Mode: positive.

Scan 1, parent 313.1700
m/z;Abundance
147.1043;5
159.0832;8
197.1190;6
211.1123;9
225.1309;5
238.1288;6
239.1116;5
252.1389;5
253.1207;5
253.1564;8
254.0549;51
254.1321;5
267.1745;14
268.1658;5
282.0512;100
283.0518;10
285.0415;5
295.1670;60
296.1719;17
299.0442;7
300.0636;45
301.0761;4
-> Likely metal adduct ion. Observed at 11.2 min.

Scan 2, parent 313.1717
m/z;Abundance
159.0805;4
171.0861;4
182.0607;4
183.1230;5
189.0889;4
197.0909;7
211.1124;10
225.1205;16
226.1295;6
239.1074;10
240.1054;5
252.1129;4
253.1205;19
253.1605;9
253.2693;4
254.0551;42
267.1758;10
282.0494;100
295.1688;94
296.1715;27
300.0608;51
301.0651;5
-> Likely metal adduct ion. Observed at 11.2 min.

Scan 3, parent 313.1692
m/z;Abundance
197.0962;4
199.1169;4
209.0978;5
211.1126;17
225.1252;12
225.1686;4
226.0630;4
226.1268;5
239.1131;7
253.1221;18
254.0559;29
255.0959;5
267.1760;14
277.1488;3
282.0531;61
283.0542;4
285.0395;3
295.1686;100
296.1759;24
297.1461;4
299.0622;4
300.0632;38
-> Likely metal adduct ion. Observed at 11.2 min.

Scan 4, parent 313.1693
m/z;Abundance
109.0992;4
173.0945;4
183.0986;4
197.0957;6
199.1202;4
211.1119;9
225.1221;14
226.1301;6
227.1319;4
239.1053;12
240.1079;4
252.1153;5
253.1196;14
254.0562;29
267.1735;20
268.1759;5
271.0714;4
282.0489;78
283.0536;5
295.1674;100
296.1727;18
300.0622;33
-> Likely metal adduct ion. Observed at 11.2 min.

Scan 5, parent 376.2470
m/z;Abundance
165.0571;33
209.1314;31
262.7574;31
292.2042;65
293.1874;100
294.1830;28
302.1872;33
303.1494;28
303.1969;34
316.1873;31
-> Tentative composition C22H34NO4+. A better scan would help confirm this. Observed at 12.8 min.
Fragment ions: m/z 292.2042 C21H26N+; m/z 293.1874 C21H25O+; m/z 294.1830 C20H24NO+; m/z 303.1969 C19H27O3+; m/z 316.1873 C19H26NO3+

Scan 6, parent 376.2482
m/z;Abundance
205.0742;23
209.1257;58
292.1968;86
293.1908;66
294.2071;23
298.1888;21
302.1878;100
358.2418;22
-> Tentative composition C22H34NO4+. A better scan would help confirm this. Observed at 12.8 min.

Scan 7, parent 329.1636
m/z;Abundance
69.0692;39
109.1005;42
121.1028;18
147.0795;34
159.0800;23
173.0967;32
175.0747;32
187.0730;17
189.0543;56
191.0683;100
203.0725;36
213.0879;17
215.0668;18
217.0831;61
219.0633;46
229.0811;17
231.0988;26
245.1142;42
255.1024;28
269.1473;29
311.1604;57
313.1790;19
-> Likely metal adduct ion. Observed at 12.9 min.

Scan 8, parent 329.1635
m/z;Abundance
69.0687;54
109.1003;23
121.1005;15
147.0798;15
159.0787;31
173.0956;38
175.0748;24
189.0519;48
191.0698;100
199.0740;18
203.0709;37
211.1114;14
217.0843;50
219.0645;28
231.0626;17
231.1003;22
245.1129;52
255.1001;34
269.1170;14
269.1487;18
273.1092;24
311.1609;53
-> Likely metal adduct ion. Observed at 12.9 min.

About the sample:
Organism: Eremophila glabra
Acquired on: micrOTOF-Q II
Material: leaf extract
Phylogenetic clade: h14
Setting: eremean
Dataset: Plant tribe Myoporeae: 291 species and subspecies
